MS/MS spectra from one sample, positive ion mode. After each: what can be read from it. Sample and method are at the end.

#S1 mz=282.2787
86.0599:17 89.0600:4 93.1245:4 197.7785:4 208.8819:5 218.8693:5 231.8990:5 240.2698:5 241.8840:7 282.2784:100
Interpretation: Tentative composition C18H36NO+. Retention time: 543 s.

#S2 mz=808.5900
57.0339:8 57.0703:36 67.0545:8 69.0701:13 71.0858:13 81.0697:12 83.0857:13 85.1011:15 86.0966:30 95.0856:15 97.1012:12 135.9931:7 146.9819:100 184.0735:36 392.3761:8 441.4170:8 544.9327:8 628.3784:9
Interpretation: Low-mass fragments fit 97.1012 C7H13+, 95.0856 C7H11+, 86.0966 C5H12N+, 85.1011 C6H13+, 83.0857 C6H11+, 81.0697 C6H9+, 71.0858 C5H11+, 69.0701 C5H9+, 67.0545 C5H7+, 57.0703 C4H9+, 57.0339 C3H5O+. No formula scored well. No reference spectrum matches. Retention time: 532 s.

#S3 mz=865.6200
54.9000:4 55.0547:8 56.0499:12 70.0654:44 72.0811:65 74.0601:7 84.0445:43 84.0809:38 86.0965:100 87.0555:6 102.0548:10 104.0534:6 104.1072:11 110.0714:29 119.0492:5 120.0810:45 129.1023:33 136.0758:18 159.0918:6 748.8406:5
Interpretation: Low-mass fragments fit 159.0918 C10H11N2+, 136.0758 C8H10NO+, 129.1023 C6H13N2O+, 120.0810 C8H10N+, 110.0714 C5H8N3+, 104.1072 C5H14NO+, 102.0548 C4H8NO2+, 87.0555 C3H7N2O+, 86.0965 C5H12N+, 84.0809 C5H10N+, 84.0445 C4H6NO+, 74.0601 C3H8NO+, 72.0811 C4H10N+, 70.0654 C4H8N+, 56.0499 C3H6N+, 55.0547 C4H7+. Commonly read as 136.0758 (tyrosine immonium), 120.0810 (phenylalanine immonium), 110.0714 (histidine immonium), though other structures fit. No formula scored well. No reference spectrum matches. Retention time: 356 s.

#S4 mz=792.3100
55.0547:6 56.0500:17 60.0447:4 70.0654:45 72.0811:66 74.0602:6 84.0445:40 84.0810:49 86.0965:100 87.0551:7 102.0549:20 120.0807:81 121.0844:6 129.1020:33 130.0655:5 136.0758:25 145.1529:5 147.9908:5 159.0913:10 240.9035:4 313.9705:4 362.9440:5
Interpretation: Low-mass fragments fit 159.0913 C10H11N2+, 136.0758 C8H10NO+, 129.1020 C6H13N2O+, 120.0807 C8H10N+, 102.0549 C4H8NO2+, 87.0551 C3H7N2O+, 86.0965 C5H12N+, 84.0810 C5H10N+, 84.0445 C4H6NO+, 74.0602 C3H8NO+, 72.0811 C4H10N+, 70.0654 C4H8N+, 56.0500 C3H6N+, 55.0547 C4H7+. Commonly read as 136.0758 (tyrosine immonium), 120.0807 (phenylalanine immonium), 86.0965 (leucine or isoleucine immonium), though other structures fit. No formula scored well. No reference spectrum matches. Retention time: 391 s.

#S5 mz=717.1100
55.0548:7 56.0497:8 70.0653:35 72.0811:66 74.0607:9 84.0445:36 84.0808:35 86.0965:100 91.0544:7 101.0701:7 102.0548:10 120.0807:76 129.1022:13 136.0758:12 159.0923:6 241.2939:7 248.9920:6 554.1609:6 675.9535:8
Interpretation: Low-mass fragments fit 159.0923 C10H11N2+, 136.0758 C8H10NO+, 129.1022 C6H13N2O+, 120.0807 C8H10N+, 102.0548 C4H8NO2+, 91.0544 C7H7+, 86.0965 C5H12N+, 84.0808 C5H10N+, 84.0445 C4H6NO+, 74.0607 C3H8NO+, 72.0811 C4H10N+, 70.0653 C4H8N+, 56.0497 C3H6N+, 55.0548 C4H7+. Commonly read as 120.0807 (phenylalanine immonium), 86.0965 (leucine or isoleucine immonium), 84.0808 (lysine or pipecolate immonium), though other structures fit. No formula scored well. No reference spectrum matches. Retention time: 364 s.

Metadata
Sample origin: Mus musculus
Mass spectrometer: Q Exactive
Method: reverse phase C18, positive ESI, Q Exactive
Extract: methanol-water (1:1)
Material: jejunum
Project: ABX 3D Mouse Plates 1-16
Keywords: 3DMouse
MassIVE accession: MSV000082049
